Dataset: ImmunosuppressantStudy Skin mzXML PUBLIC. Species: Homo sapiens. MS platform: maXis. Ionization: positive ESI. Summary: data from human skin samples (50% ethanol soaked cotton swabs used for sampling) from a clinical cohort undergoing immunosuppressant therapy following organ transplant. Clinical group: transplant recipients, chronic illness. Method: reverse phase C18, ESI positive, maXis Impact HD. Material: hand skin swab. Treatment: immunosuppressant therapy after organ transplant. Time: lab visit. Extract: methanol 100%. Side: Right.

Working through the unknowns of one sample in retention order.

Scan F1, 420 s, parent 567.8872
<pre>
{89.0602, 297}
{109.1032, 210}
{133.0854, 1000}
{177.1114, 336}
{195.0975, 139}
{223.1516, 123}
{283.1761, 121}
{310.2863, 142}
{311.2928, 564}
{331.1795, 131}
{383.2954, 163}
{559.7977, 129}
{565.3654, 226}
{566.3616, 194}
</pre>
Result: Fragments with one fitting formula: 89.0602 C4H9O2+. No confident formula. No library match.

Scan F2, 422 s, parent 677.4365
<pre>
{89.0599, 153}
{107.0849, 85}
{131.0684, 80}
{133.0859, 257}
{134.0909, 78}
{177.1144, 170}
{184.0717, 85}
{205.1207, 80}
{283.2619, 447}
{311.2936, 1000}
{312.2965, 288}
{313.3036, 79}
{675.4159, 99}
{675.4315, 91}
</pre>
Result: Fragments with one fitting formula: 107.0849 C8H11+, 89.0599 C4H9O2+. No confident formula. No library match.

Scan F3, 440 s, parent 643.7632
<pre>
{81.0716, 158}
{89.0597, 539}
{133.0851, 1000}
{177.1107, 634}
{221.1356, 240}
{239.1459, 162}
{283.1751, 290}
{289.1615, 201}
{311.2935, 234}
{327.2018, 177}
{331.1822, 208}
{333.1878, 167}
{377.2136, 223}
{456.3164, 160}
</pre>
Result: Fragments with one fitting formula: 89.0597 C4H9O2+. No confident formula. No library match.

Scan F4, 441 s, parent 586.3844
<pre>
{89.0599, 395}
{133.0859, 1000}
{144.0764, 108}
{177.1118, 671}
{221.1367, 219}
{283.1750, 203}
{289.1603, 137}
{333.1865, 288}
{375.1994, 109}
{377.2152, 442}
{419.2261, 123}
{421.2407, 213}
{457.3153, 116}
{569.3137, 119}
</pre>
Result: Fragments with one fitting formula: 144.0764 C5H10N3O2+, 89.0599 C4H9O2+. No confident formula. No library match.

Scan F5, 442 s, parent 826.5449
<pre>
{89.0599, 534} = C4H9O2+
{133.0861, 1000} = C6H13O3+
{144.0775, 206}
{177.1118, 679} = C8H17O4+
{221.1369, 376}
{283.1767, 308} = C12H27O7+
{283.2608, 264}
{311.2933, 218} = C20H39O2+
{333.1882, 477}
{377.2137, 461}
{419.2218, 230}
{421.2417, 353} = C20H37O9+
{824.0504, 228}
{824.5482, 434}
</pre>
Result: Ion formula probably C41H81NO13P+. This spectrum alone may not be enough to confirm it. (p = 0.61)

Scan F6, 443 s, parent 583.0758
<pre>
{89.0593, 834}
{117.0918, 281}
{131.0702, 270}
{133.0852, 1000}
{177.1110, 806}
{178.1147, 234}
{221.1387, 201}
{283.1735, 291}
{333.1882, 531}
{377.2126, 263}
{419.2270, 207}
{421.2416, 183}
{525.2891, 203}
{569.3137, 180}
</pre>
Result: Fragments with one fitting formula: 117.0918 C6H13O2+, 89.0593 C4H9O2+. No confident formula. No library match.

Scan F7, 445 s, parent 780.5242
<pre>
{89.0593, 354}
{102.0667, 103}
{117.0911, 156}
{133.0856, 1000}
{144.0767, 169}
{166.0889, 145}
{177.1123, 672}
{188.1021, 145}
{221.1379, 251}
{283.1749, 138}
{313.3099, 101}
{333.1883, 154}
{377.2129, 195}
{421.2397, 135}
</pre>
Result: Fragments with one fitting formula: 89.0593 C4H9O2+. No confident formula. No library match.

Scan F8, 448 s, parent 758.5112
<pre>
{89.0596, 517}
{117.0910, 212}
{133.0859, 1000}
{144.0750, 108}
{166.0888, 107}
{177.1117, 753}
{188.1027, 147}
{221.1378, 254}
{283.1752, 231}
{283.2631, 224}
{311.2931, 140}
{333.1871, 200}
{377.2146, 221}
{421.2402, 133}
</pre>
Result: Fragments with one fitting formula: 89.0596 C4H9O2+. No confident formula. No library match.

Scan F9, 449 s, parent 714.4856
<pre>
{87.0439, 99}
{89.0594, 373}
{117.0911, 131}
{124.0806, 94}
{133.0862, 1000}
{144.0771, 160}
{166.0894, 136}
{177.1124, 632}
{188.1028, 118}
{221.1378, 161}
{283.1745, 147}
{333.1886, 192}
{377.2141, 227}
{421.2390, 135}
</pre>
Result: Fragments with one fitting formula: 89.0594 C4H9O2+, 87.0439 C4H7O2+. No confident formula. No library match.

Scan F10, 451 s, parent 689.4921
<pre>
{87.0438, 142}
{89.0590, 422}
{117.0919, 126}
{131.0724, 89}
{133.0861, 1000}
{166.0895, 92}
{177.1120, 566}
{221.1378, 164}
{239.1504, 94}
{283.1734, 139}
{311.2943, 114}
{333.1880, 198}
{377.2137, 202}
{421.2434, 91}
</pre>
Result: Fragments with one fitting formula: 117.0919 C6H13O2+, 89.0590 C4H9O2+, 87.0438 C4H7O2+. No confident formula. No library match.

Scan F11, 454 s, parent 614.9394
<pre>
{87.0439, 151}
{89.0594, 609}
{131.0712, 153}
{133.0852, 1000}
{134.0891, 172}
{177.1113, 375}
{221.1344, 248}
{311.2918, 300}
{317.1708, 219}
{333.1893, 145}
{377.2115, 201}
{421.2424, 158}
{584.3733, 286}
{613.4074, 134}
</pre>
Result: Fragments with one fitting formula: 131.0712 C6H11O3+, 89.0594 C4H9O2+, 87.0439 C4H7O2+. No confident formula. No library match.

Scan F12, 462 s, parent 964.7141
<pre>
{89.0601, 364} = C4H9O2+
{113.1364, 199}
{117.0920, 386} = C6H13O2+
{133.0859, 1000} = C6H13O3+
{134.0877, 260}
{177.1129, 649} = C8H17O4+
{221.1381, 290} = C10H21O5+
{225.2560, 245}
{265.1626, 184}
{269.2915, 197}
{313.3093, 374} = C20H41O2+
{947.6795, 222}
{961.6385, 199}
{964.7150, 606} = C48H102NO17+ precursor
</pre>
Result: Ion formula probably C48H102NO17+. (p = 0.58).
Candidates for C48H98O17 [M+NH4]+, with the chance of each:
- CCCCCCCCCCCCCCCCOCCOCCOCCOCCOCCOCCOCCOCCOCCOCCOCCOCCOCCOCCOCCOCCO (15%)
- none of these (85%)

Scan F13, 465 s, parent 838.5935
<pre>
{91.0661, 33}
{133.0859, 42}
{166.0896, 21}
{184.0677, 19}
{247.1652, 20}
{293.2094, 19} = C18H29O3+
{341.1552, 43} = C24H21O2+
{521.3453, 19}
{523.3605, 35}
{701.4496, 20}
{835.5598, 39}
{835.6538, 30}
{836.5530, 35}
{838.5927, 1000} = C47H85NO9P+ precursor
</pre>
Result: Tentatively the lipid PS O-41:5 (C47H84NO9P, [M+H]+). (p = 0.56)

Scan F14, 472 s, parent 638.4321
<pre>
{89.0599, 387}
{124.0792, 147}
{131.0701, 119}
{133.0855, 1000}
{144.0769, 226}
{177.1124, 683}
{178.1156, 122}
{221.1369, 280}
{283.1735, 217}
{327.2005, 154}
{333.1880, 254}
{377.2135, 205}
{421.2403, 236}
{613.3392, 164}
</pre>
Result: Fragments with one fitting formula: 89.0599 C4H9O2+. No confident formula. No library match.

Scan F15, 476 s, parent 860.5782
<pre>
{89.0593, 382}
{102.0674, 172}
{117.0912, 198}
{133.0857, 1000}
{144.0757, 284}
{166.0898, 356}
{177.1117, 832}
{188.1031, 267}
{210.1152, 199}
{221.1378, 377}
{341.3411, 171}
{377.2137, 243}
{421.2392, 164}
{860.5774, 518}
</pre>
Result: Fragments with one fitting formula: 89.0593 C4H9O2+. No confident formula. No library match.

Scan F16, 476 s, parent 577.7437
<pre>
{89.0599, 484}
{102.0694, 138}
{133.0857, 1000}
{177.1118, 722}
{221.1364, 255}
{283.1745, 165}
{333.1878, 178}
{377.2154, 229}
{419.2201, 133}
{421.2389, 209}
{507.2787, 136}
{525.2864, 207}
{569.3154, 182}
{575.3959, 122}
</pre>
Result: Fragments with one fitting formula: 89.0599 C4H9O2+. No confident formula. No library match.

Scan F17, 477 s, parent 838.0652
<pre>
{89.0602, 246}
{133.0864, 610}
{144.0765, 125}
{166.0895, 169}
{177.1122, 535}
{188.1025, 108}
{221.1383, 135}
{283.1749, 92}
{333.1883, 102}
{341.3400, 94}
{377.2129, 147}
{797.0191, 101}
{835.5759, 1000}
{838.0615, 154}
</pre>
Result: Fragments with one fitting formula: 144.0765 C5H10N3O2+, 133.0864 C6H13O3+, 89.0602 C4H9O2+. No confident formula. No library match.

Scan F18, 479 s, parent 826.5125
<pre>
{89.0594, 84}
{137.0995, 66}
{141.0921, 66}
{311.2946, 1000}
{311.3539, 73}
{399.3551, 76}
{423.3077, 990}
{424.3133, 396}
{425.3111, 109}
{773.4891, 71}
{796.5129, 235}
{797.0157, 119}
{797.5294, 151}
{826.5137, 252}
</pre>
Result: Fragments with one fitting formula: 89.0594 C4H9O2+. No confident formula. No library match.

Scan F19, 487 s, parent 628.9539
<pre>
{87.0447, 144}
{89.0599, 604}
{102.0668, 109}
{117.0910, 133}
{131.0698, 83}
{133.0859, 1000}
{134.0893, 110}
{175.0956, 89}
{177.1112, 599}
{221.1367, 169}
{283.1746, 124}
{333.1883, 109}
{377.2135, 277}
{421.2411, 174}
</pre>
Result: Fragments with one fitting formula: 89.0599 C4H9O2+, 87.0447 C4H7O2+. No confident formula. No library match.

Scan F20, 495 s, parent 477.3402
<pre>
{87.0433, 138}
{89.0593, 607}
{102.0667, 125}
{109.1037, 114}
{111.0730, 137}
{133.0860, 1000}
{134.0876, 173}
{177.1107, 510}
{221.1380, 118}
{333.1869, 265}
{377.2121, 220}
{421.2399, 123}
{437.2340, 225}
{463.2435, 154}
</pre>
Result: Ion formula probably C25H49O8+.

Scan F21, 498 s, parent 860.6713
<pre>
{89.0600, 400} = C4H9O2+
{117.0917, 77} = C6H13O2+
{133.0866, 1000} = C6H13O3+
{134.0896, 65}
{177.1127, 610} = C8H17O4+
{221.1386, 153} = C10H21O5+
{253.2889, 77} = C18H37+
{265.1656, 76} = C12H25O6+
{297.3150, 79} = C20H41O+
{341.3422, 182} = C22H45O2+
{385.3687, 108} = C24H49O3+
{843.6428, 258} = C44H91O14+ (NH3 lost)
{844.6439, 131}
{860.6680, 917} = C44H94NO14+ precursor
</pre>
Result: Ion C44H94NO14+, likely [M+NH4]+ of C44H90O14; structure open. (p = 0.74).
Candidates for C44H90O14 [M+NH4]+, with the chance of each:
- CCCCCCCCCCCCCCCCCCOCCOCCOCCOCCOCCOCCOCCOCCOCCOCCOCCOCCOCCO (33%)
- none of these (67%)

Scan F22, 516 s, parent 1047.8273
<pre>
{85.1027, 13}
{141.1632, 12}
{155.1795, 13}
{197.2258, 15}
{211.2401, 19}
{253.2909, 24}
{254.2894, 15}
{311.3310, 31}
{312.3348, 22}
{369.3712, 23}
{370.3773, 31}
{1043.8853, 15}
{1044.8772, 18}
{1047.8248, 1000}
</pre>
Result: Ion formula probably C57H116NaO14+. Another ion of the same compound would help confirm this.

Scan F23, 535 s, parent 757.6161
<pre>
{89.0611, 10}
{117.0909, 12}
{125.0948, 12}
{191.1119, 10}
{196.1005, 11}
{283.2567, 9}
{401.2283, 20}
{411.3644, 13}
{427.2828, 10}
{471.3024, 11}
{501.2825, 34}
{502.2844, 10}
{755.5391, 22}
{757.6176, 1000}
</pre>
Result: Ion formula probably C42H86NaO9+. Another ion of the same compound would help confirm this.

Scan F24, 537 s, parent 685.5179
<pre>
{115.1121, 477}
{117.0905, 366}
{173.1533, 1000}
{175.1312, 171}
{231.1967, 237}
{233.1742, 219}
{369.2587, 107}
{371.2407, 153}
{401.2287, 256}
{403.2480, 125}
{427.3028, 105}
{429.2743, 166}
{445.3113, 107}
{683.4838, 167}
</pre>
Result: Fragments with one fitting formula: 115.1121 C7H15O+. No confident formula. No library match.

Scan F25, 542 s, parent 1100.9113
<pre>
{85.1015, 245} = C6H13+
{117.0912, 402} = C6H13O2+
{141.1633, 317} = C10H21+
{169.1948, 436} = C12H25+
{175.1328, 237} = C9H19O3+
{183.2104, 321} = C13H27+
{197.2265, 277} = C14H29+
{253.2878, 1000} = C18H37+
{311.3297, 987} = C21H43O+
{312.3349, 217}
{369.3706, 974} = C24H49O2+
{370.3721, 323}
{427.4131, 412} = C27H55O3+
{1100.9086, 816} = C60H126NO15+ precursor
</pre>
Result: Ion C60H126NO15+, likely [M+NH4]+ of C60H122O15; structure open. (p = 0.81).
Candidates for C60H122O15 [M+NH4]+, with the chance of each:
- CCCCCCCCCCCCCCCCCCOCC(C)OCC(C)OCC(C)OCC(C)OCC(C)OCC(C)OCC(C)OCC(C)OCC(C)OCC(C)OCC(C)OCC(C)OCC(C)OCC(C)O (in silico) (13%)
- CCCCCCCCCCCCCCCCCCOC(C)COC(C)COC(C)COC(C)COC(C)COC(C)COC(C)COC(C)COC(C)COC(C)COC(C)COC(C)COC(C)COC(C)CO (in silico) (4%)
- none of these (83%)

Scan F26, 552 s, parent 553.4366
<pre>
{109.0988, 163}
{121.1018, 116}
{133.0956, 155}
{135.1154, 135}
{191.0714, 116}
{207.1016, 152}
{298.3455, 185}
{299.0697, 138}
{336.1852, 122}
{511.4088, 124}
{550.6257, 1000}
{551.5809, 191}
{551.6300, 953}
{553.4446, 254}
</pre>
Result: Fragments with one fitting formula: 121.1018 C9H13+. No confident formula. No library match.

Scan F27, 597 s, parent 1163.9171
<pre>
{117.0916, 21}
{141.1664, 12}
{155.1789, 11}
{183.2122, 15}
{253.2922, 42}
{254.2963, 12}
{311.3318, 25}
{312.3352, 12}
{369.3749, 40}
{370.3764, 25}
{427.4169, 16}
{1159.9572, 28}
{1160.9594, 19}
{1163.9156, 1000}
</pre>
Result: Fragments with one fitting formula: 155.1789 C11H23+, 117.0916 C6H13O2+. No confident formula. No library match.

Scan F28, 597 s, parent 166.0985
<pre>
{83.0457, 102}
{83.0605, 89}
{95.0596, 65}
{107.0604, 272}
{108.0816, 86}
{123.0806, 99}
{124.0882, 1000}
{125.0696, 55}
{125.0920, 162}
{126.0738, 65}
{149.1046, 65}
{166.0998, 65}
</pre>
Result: Ion C8H12N3O+, likely [M+H]+ of C8H11N3O; structure open.

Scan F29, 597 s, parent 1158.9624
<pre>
{117.0905, 343} = C6H13O2+
{127.1481, 200} = C9H19+
{141.1649, 205} = C10H21+
{155.1816, 172}
{169.1956, 183} = C12H25+
{175.1354, 212} = C12H17N+•
{183.2127, 230}
{211.2440, 270}
{253.2906, 851} = C18H37+
{311.3325, 873} = C21H43O+
{312.3331, 268}
{369.3744, 1000} = C24H49O2+
{370.3792, 195}
{1158.9634, 437} = C63H132NO16+ precursor
</pre>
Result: Ion formula probably C63H132NO16+. (p = 0.67)
